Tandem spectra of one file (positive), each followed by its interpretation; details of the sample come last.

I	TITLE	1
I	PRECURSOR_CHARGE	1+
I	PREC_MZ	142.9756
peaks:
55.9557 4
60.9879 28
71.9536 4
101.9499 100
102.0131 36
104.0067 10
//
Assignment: Reads as inorganic or metal-containing ion. It comes off at 6 s.

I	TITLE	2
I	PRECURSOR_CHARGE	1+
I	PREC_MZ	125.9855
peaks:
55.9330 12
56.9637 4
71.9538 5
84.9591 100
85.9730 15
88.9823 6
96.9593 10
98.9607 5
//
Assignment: Reads as inorganic or metal-containing ion. It comes off at 40 s.

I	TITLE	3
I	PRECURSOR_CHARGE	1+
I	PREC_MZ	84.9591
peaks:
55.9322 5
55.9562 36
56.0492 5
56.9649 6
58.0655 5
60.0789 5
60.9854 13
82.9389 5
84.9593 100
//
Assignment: Reads as inorganic or metal-containing ion. It comes off at 47 s.

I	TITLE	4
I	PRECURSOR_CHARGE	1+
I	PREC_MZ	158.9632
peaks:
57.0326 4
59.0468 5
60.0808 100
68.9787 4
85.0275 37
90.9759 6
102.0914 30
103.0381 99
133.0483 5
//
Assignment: No confident formula. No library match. It comes off at 70 s.

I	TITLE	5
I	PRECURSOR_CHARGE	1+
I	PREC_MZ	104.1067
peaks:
58.0654 4 <C3H8N+ dimethyliminium>
60.0444 49 <C2H6NO+ (loss of C3H8)>
60.0803 26 <C3H10N+ protonated trimethylamine>
61.0832 6
87.0418 13
88.0379 8
104.1063 100 <C5H14NO+ (precursor)>
//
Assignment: Likely Choline, C[N+](C)(C)CCO (C5H14NO, [M]+). Likely class: Organonitrogen compounds. It comes off at 72 s.
Candidates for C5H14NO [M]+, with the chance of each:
  Choline, C[N+](C)(C)CCO (0.83)
  1-hydroxyethyl(trimethyl)azanium, CC(O)[N+](C)(C)C (0.03)
  other (0.14)

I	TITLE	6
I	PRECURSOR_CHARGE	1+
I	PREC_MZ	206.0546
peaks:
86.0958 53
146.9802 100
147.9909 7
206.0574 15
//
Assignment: Tentative composition C5H14NNaO4P+. This scan alone may not settle the call. Much of the strong signal is not assigned to this ion. It comes off at 75 s.

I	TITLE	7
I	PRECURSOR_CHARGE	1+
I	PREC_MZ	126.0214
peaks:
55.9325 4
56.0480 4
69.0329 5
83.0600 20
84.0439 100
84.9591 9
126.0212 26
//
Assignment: Tentative composition C2H8NO3S+. This spectrum alone may not be enough to confirm it. Much of the strong signal is not assigned to this ion. It comes off at 75 s.

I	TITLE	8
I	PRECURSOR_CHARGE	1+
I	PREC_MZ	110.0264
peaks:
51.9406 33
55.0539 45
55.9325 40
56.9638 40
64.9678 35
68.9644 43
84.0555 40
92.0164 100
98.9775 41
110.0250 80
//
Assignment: Precursor loses H2O to 92.0164, C2H7N to 64.9678. No confident formula. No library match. It comes off at 77 s.

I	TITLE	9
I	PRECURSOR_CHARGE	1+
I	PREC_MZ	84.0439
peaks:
56.0494 100 <C3H6N+ (loss of CO)>
71.0728 71
72.0765 5
84.0444 64 <C4H6NO+ (precursor)>
//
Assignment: C4H6NO+; most likely C4H5NO as [M+H]+. No structure assigned. It comes off at 78 s.

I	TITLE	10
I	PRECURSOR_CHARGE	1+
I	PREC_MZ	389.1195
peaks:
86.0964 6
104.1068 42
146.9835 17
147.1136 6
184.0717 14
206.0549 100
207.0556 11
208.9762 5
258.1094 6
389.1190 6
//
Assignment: Low-mass fragments fit 104.1068 C5H14NO+, 86.0964 C5H12N+. No confident formula. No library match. It comes off at 78 s.

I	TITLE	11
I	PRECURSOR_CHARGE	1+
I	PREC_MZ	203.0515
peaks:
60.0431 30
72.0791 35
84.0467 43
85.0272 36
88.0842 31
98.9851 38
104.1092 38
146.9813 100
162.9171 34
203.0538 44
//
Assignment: No confident formula. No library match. It comes off at 82 s.

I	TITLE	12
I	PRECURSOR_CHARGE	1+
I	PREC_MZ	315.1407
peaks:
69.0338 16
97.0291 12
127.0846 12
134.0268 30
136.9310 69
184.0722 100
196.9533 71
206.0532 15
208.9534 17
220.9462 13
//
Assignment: Low-mass fragments fit 97.0291 C5H5O2+, 69.0338 C4H5O+. No confident formula. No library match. It comes off at 82 s.

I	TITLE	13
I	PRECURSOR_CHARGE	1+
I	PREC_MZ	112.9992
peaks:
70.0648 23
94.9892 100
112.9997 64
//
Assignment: Precursor loses H2O to 94.9892. No confident formula. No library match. It comes off at 87 s.

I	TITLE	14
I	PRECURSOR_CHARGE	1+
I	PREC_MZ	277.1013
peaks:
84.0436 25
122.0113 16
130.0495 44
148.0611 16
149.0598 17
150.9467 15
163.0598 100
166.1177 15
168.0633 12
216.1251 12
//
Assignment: Low-mass fragments fit 130.0495 C5H8NO3+, 84.0436 C4H6NO+. No confident formula. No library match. It comes off at 101 s.

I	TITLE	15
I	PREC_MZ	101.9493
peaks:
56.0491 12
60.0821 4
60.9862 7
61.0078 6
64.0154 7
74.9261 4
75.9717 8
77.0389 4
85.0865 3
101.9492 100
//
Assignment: No confident formula. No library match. It comes off at 104 s.

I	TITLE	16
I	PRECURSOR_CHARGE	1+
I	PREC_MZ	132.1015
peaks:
69.0688 17 <C5H9+ (loss of CH5NO2)>
70.0740 6
86.0962 100 <C5H12N+ (loss of CH2O2)>
87.1002 8
119.0338 5
//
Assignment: C6H14NO2+; most likely C6H13NO2 as [M+H]+. No structure assigned. Likely class: Carboxylic acids and derivatives. It comes off at 104 s.
Candidates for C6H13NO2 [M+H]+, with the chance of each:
  Isoleucine, CCC(C)C(N)C(=O)O (0.18)
  Leucine, CC(C)CC(N)C(=O)O (0.08)
  Norleucine, CCCCC(N)C(=O)O (0.05)
  other (0.69)

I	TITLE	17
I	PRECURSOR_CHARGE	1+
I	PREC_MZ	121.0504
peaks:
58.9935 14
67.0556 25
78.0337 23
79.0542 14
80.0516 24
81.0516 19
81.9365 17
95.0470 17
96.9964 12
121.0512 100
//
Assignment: The ion is C5H5N4+. This scan alone may not settle the call. It comes off at 104 s.

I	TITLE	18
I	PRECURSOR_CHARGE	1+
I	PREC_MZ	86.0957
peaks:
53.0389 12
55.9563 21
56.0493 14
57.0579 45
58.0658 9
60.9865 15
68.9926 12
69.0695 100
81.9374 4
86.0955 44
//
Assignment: Precursor loses NH3 to 69.0695. Low-mass fragments fit 69.0695 C5H9+, 58.0658 C3H8N+, 56.0493 C3H6N+. No confident formula. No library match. It comes off at 105 s.

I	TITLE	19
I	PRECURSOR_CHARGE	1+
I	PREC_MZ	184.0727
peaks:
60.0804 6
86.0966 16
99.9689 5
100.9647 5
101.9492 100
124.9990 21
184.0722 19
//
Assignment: The ion is C5H15NO4P+. This scan alone may not settle the call. Much of the strong signal is not assigned to this ion. It comes off at 107 s.

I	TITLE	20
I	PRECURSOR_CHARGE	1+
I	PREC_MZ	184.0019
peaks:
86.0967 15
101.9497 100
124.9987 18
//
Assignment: Reads as inorganic or metal-containing ion. It comes off at 113 s.

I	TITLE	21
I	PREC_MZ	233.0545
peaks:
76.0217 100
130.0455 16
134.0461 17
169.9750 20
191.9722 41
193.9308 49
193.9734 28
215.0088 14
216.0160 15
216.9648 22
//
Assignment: No confident formula. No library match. It comes off at 115 s.

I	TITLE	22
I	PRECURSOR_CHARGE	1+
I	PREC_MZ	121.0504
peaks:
67.0292 5 <C3H3N2+ (loss of C2H2N2)>
78.0328 4
80.0489 5
94.0390 12 <C4H4N3+ (loss of HCN)>
96.0415 1
102.9978 1
121.0501 100 <C5H5N4+ (precursor)>
//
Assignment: Tentatively Purine, c1ncc2nc[nH]c2n1 (C5H4N4, [M+H]+). It comes off at 137 s.
Candidates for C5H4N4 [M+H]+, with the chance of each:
  Purine, c1ncc2nc[nH]c2n1 (0.56)
  other (0.44)

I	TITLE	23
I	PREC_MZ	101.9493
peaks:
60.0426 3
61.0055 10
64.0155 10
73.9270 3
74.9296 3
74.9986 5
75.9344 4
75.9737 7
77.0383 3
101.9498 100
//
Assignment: No confident formula. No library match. It comes off at 138 s.

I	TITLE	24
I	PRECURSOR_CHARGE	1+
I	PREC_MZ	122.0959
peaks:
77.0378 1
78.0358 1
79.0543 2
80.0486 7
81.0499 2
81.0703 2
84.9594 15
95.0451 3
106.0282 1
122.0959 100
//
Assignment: The ion is C8H12N+. This scan alone may not settle the call. It comes off at 150 s.

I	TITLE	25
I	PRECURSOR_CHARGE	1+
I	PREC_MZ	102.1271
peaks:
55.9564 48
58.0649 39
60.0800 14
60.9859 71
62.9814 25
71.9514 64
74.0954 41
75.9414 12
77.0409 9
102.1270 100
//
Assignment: C6H16N+; most likely C6H15N as [M+H]+. No structure assigned. It comes off at 152 s.

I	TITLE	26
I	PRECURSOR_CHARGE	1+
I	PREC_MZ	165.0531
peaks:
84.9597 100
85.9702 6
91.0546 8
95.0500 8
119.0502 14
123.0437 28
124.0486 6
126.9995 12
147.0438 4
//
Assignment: Low-mass fragments fit 95.0500 C6H7O+, 91.0546 C7H7+. No confident formula. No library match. It comes off at 157 s.

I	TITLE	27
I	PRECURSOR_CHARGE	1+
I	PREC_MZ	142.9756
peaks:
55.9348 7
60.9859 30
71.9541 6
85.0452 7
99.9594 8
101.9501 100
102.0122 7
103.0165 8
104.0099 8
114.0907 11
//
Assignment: Reads as inorganic or metal-containing ion. It comes off at 166 s.

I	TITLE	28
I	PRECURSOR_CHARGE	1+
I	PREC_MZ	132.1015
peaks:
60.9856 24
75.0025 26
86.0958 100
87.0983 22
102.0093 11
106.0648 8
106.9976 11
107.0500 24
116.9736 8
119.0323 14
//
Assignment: Tentative composition C6H14NO2+. Much of the strong signal is not assigned to this ion. It comes off at 175 s.

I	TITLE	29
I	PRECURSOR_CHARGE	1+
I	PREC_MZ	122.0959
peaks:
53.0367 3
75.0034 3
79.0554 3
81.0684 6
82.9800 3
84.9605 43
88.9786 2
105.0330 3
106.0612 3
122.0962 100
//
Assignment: Tentative composition C8H12N+. It comes off at 183 s.

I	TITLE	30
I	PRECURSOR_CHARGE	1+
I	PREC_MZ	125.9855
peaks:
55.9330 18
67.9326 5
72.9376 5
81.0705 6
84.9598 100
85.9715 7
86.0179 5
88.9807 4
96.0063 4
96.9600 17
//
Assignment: Reads as inorganic or metal-containing ion. It comes off at 191 s.

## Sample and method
Source given for the study: Homo sapiens
MS platform: 6545 Q-TOF LC/MS
Study: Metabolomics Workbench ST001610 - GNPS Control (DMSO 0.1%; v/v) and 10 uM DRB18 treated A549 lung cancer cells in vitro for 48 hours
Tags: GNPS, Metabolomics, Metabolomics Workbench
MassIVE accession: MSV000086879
